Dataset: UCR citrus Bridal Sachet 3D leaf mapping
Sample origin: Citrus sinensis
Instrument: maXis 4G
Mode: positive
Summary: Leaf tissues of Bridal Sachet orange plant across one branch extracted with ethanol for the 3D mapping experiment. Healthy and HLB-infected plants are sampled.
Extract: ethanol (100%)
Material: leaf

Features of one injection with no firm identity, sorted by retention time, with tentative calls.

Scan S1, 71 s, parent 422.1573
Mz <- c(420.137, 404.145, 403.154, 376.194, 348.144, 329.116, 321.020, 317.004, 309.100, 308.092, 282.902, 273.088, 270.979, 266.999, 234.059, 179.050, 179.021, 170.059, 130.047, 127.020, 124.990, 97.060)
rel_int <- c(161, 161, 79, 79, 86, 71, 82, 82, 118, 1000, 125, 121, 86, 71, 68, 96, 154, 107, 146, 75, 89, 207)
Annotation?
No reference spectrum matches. No confident formula. Losses from the precursor: H2O to 404.145.

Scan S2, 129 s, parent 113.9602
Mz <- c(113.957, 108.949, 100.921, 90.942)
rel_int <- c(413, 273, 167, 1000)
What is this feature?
Reads as inorganic or metal-containing ion. This scan alone may not settle the call.

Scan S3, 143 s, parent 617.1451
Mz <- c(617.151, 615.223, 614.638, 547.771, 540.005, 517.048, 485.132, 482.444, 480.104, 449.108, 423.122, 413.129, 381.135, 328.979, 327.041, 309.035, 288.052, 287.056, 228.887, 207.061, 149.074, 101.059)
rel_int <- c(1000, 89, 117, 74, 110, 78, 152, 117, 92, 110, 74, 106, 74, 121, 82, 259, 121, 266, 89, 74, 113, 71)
ion <- c("precursor", NA, NA, NA, NA, NA, "C21H25O13+ (loss of C6H5NaO2)", NA, NA, NA, NA, "C15H25O13+", NA, NA, NA, NA, NA, "C15H11O6+", NA, "C9H12NaO4+", NA, "C5H9O2+")
What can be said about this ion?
Ion formula probably C27H30NaO15+.
Chance of each structure for C27H30O15 [M+Na]+: Veronicastroside, CC1OC(OC2C(Oc3cc(O)c4c(=O)cc(-c5ccc(O)c(O)c5)oc4c3)OC(CO)C(O)C2O)C(O)C(O)C1O (0.07); Luteolin 7-rutinoside, CC1OC(OCC2OC(Oc3cc(O)c4c(=O)cc(-c5ccc(O)c(O)c5)oc4c3)C(O)C(O)C2O)C(O)C(O)C1O (0.03); none of these (0.90)

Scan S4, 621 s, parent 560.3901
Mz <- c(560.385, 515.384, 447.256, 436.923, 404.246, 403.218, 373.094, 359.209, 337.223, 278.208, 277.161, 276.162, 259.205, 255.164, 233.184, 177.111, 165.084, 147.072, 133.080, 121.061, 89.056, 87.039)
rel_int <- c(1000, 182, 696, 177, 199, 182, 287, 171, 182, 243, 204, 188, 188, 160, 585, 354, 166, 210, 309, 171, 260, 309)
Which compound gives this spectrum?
Ion formula probably C30H55O9+. What was isolated is the M+1 isotope of that ion.
